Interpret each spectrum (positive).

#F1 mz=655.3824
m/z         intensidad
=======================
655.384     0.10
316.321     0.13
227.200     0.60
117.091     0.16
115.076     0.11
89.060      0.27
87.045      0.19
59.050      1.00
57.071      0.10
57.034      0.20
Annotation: Small ions: 117.091 C6H13O2+, 115.076 C6H11O2+, 89.060 C4H9O2+, 87.045 C4H7O2+, 59.050 C3H7O+, 57.071 C4H9+, 57.034 C3H5O+. Possible markers: 89.060 (polyethylene glycol unit). No formula scored well. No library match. Eluted at 1701 s.

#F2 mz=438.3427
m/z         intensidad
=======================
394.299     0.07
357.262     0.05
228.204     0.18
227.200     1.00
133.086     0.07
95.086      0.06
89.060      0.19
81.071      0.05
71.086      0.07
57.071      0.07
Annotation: Small ions: 133.086 C6H13O3+, 95.086 C7H11+, 89.060 C4H9O2+, 81.071 C6H9+, 71.086 C5H11+, 57.071 C4H9+. Possible markers: 89.060 (polyethylene glycol unit). No formula scored well. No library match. Eluted at 1702 s.

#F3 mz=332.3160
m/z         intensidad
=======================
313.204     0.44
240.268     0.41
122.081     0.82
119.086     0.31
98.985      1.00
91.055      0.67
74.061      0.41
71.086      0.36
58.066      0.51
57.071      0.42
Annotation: Small ions: 122.081 C4H12NO3+, 119.086 C9H11+, 91.055 C7H7+, 74.061 C3H8NO+, 71.086 C5H11+, 58.066 C3H8N+, 57.071 C4H9+. Possible markers: 91.055 (benzyl or tropylium). No formula scored well. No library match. Eluted at 1702 s.

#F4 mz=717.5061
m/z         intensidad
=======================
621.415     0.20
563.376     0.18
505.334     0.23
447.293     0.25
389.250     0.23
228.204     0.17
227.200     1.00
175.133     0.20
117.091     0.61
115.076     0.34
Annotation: Small ions: 117.091 C6H13O2+, 115.076 C6H11O2+. No formula scored well. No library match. Eluted at 1704 s.

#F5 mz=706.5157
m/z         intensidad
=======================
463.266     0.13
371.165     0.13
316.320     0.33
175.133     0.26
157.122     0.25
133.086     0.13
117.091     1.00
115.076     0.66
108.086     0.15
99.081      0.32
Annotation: Small ions: 133.086 C6H13O3+, 117.091 C6H13O2+, 115.076 C6H11O2+, 99.081 C6H11O+. No formula scored well. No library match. Eluted at 1704 s.

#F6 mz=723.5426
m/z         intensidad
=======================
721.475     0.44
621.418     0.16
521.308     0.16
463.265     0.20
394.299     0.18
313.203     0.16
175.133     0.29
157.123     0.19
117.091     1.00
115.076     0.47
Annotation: Small ions: 117.091 C6H13O2+, 115.076 C6H11O2+. No formula scored well. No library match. Eluted at 1705 s.

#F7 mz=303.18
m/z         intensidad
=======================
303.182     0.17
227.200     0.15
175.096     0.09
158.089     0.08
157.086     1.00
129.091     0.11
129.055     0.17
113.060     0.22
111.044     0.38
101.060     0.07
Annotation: Small ions: 129.055 C6H9O3+, 113.060 C6H9O2+, 111.044 C6H7O2+, 101.060 C5H9O2+. No formula scored well. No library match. Eluted at 1705 s.

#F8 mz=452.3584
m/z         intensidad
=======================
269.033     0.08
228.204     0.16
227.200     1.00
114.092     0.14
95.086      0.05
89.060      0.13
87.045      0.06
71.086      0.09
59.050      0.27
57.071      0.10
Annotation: Small ions: 114.092 C6H12NO+, 95.086 C7H11+, 89.060 C4H9O2+, 87.045 C4H7O2+, 71.086 C5H11+, 59.050 C3H7O+, 57.071 C4H9+. No formula scored well. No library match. Eluted at 1705 s.

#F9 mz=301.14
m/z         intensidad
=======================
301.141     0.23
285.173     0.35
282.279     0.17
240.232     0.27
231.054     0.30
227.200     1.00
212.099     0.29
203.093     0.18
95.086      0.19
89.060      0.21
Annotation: Small ions: 95.086 C7H11+, 89.060 C4H9O2+. Possible markers: 89.060 (polyethylene glycol unit). No formula scored well. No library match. Eluted at 1705 s.

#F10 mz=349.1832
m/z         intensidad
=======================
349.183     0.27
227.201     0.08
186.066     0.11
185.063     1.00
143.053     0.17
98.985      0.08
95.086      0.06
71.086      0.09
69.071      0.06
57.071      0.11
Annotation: Small ions: 95.086 C7H11+, 71.086 C5H11+, 69.071 C5H9+, 57.071 C4H9+. No formula scored well. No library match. Eluted at 1706 s.

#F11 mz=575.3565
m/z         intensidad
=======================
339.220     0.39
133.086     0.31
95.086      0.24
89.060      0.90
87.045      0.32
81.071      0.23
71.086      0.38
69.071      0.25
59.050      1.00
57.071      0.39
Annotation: Small ions: 133.086 C6H13O3+, 95.086 C7H11+, 89.060 C4H9O2+, 87.045 C4H7O2+, 81.071 C6H9+, 71.086 C5H11+, 69.071 C5H9+, 59.050 C3H7O+, 57.071 C4H9+. Possible markers: 133.086 (polyethylene glycol unit), 89.060 (polyethylene glycol unit). No formula scored well. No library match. Eluted at 1707 s.

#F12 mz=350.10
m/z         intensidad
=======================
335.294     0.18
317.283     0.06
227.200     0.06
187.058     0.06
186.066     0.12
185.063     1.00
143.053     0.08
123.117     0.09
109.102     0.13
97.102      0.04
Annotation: Small ions: 123.117 C9H15+, 109.102 C8H13+. No formula scored well. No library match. Eluted at 1707 s.

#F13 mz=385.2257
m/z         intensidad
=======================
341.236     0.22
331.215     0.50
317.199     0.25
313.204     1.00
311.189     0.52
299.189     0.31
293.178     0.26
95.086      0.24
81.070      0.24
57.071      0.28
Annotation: Small ions: 95.086 C7H11+, 81.070 C6H9+, 57.071 C4H9+. No formula scored well. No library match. Eluted at 1708 s.

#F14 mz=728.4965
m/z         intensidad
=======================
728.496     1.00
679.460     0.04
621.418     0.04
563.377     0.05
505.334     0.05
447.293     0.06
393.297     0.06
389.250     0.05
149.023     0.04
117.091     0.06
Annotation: Small ions: 117.091 C6H13O2+. No formula scored well. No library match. Eluted at 1708 s.

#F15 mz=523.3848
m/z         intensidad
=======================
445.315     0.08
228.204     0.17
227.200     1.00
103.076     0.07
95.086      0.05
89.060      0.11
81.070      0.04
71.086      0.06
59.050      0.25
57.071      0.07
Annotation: Small ions: 103.076 C5H11O2+, 89.060 C4H9O2+, 71.086 C5H11+, 59.050 C3H7O+, 57.071 C4H9+. No formula scored well. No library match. Eluted at 1709 s.

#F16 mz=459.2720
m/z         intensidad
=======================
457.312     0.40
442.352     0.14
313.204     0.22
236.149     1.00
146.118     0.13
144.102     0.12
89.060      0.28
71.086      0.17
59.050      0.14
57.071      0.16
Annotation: Small ions: 89.060 C4H9O2+, 71.086 C5H11+, 59.050 C3H7O+, 57.071 C4H9+. Possible markers: 89.060 (polyethylene glycol unit). No formula scored well. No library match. Eluted at 1710 s.

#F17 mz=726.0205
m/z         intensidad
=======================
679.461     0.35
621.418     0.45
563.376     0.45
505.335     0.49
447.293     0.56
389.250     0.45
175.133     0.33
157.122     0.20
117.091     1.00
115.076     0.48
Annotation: Small ions: 117.091 C6H13O2+, 115.076 C6H11O2+. No formula scored well. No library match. Eluted at 1711 s.

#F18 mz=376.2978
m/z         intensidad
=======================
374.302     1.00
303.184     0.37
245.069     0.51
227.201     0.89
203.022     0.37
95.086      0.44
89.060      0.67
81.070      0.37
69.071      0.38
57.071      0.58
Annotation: Small ions: 95.086 C7H11+, 89.060 C4H9O2+, 81.070 C6H9+, 69.071 C5H9+, 57.071 C4H9+. Possible markers: 89.060 (polyethylene glycol unit). No formula scored well. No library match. Eluted at 1712 s.

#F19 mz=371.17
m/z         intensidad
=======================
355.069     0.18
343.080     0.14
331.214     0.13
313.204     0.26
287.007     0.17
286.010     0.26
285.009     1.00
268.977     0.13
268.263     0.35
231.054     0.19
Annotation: Likely siloxane background ion. Confidence 0.95. Eluted at 1712 s.

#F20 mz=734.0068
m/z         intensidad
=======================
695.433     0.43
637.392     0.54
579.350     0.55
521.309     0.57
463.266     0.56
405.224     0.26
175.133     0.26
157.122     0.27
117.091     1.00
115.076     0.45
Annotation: Small ions: 117.091 C6H13O2+, 115.076 C6H11O2+. No formula scored well. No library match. Eluted at 1713 s.

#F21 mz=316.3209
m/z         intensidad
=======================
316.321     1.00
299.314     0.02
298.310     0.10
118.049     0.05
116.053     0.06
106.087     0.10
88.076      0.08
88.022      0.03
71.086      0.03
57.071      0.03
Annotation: Small ions: 106.087 C4H12NO2+, 88.076 C4H10NO+, 71.086 C5H11+, 57.071 C4H9+. No formula scored well. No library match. Eluted at 1714 s.

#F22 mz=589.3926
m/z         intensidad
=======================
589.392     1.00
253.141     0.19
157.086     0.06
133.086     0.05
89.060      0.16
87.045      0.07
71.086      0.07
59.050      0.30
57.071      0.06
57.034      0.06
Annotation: Small ions: 133.086 C6H13O3+, 89.060 C4H9O2+, 87.045 C4H7O2+, 71.086 C5H11+, 59.050 C3H7O+, 57.034 C3H5O+. Possible markers: 133.086 (polyethylene glycol unit), 89.060 (polyethylene glycol unit). No formula scored well. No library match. Eluted at 1714 s.

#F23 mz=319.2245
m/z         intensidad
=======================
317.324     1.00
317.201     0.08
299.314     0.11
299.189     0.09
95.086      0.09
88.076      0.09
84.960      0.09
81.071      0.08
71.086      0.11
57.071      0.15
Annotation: Small ions: 95.086 C7H11+, 88.076 C4H10NO+, 81.071 C6H9+, 71.086 C5H11+, 57.071 C4H9+. No formula scored well. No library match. Eluted at 1714 s.

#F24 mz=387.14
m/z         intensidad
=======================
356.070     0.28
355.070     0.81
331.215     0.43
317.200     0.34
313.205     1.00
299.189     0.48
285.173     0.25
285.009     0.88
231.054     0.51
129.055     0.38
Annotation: Small ions: 129.055 C6H9O3+. No formula scored well. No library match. Eluted at 1714 s.

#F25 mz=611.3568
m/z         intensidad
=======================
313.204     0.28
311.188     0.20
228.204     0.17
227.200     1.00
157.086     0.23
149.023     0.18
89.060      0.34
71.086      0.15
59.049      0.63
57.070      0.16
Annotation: Small ions: 89.060 C4H9O2+, 71.086 C5H11+, 59.049 C3H7O+, 57.070 C4H9+. Possible markers: 89.060 (polyethylene glycol unit). No formula scored well. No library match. Eluted at 1714 s.

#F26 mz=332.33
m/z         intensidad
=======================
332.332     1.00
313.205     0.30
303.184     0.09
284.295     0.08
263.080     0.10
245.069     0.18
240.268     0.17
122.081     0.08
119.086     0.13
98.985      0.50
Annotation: Small ions: 122.081 C4H12NO3+, 119.086 C9H11+. No formula scored well. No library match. Eluted at 1715 s.

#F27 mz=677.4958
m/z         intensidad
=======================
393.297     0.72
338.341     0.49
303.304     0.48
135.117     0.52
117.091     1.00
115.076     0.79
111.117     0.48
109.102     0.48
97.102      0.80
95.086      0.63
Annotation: Small ions: 135.117 C10H15+, 117.091 C6H13O2+, 115.076 C6H11O2+, 111.117 C8H15+, 109.102 C8H13+, 97.102 C7H13+, 95.086 C7H11+. No formula scored well. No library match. Eluted at 1715 s.

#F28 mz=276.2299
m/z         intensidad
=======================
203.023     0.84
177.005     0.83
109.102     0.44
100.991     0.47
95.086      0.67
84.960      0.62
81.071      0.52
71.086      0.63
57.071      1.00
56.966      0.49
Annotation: Small ions: 109.102 C8H13+, 95.086 C7H11+, 81.071 C6H9+, 71.086 C5H11+, 57.071 C4H9+. No formula scored well. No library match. Eluted at 1715 s.

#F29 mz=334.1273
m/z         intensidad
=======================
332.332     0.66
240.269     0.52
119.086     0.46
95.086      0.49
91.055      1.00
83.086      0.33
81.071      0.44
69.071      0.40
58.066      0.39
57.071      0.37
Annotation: Small ions: 119.086 C9H11+, 95.086 C7H11+, 91.055 C7H7+, 83.086 C6H11+, 81.071 C6H9+, 69.071 C5H9+, 58.066 C3H8N+. Possible markers: 91.055 (benzyl or tropylium). No formula scored well. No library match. Eluted at 1717 s.

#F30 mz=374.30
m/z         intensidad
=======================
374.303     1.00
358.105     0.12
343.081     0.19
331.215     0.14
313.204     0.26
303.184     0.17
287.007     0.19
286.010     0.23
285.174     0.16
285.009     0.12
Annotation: No formula scored well. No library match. Eluted at 1717 s.

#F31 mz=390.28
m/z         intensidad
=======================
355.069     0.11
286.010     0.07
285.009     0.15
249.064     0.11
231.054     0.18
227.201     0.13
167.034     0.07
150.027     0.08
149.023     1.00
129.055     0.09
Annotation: Small ions: 129.055 C6H9O3+. No formula scored well. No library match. Eluted at 1718 s.

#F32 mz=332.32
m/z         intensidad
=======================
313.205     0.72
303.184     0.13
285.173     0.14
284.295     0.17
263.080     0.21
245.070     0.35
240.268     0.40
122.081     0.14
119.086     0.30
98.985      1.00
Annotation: Small ions: 122.081 C4H12NO3+, 119.086 C9H11+. No formula scored well. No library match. Eluted at 1718 s.

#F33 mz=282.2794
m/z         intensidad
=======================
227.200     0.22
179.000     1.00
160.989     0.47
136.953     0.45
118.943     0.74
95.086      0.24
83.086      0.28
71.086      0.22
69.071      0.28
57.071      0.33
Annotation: Small ions: 95.086 C7H11+, 83.086 C6H11+, 71.086 C5H11+, 69.071 C5H9+, 57.071 C4H9+. No formula scored well. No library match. Eluted at 1718 s.

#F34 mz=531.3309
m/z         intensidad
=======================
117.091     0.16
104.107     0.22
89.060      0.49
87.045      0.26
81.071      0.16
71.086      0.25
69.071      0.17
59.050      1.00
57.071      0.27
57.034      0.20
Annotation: Small ions: 117.091 C6H13O2+, 104.107 C5H14NO+, 89.060 C4H9O2+, 87.045 C4H7O2+, 81.071 C6H9+, 71.086 C5H11+, 69.071 C5H9+, 59.050 C3H7O+. Possible markers: 104.107 (choline), 89.060 (polyethylene glycol unit). No formula scored well. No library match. Eluted at 1719 s.

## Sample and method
Organism or sample type: Theonella swinhoei
MS platform: Q Exactive
Preparation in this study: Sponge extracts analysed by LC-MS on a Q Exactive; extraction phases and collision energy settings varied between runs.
Title: Theonella swinhoei (white chemotype)
